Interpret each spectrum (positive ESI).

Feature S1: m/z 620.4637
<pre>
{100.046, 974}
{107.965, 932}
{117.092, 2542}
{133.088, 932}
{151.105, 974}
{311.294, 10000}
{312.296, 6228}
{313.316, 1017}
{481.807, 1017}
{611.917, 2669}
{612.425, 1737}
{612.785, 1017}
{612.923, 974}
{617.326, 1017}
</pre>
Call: Tentative composition C33H67NO7P+. Retention 472 s.

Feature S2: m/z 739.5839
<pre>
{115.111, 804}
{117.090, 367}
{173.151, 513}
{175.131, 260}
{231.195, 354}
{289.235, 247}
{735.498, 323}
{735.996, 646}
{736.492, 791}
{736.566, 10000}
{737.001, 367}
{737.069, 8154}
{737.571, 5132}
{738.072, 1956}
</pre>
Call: Tentative composition C42H79N2O8+. Another ion of the same compound would help confirm this. Retention 585 s.

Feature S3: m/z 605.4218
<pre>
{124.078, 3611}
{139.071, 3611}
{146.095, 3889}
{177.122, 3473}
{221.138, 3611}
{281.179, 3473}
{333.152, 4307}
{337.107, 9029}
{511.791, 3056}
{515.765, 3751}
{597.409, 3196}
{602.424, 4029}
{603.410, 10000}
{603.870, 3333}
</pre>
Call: Tentative composition C30H62NaO10+. Another ion of the same compound would help confirm this. Retention 359 s.

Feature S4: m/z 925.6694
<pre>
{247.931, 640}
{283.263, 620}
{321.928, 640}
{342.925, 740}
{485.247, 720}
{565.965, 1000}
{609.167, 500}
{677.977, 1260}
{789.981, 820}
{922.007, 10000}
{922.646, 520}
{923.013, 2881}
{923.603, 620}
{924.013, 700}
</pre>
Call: Tentative composition C58H94KO6+. Another ion of the same compound would help confirm this. Much of the strong signal is not assigned to this ion. Retention 474 s.

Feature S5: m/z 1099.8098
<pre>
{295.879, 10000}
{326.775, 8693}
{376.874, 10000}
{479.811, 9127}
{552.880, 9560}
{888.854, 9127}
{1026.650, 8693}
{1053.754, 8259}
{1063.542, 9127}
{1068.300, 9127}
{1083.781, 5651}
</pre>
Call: Tentative composition C71H112KO6+. Another ion of the same compound would help confirm this. Retention 511 s.

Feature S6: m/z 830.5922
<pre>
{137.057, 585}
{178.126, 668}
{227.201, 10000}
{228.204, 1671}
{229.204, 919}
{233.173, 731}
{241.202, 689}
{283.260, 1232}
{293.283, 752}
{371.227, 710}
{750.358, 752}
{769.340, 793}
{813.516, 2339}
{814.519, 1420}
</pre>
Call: Tentative composition C52H80NO7+. This spectrum alone may not be enough to confirm it. (p = 0.73). Retention 373 s.
Peaks: 137.057 C8H9O2+; 227.201 C14H27O2+; 233.173 C12H25O4+; 283.260 C18H35O2+; 293.283 C20H37O+

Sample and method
Organism: Homo sapiens
Mass spectrometer: maXis
Sample: material: skin swab
Study: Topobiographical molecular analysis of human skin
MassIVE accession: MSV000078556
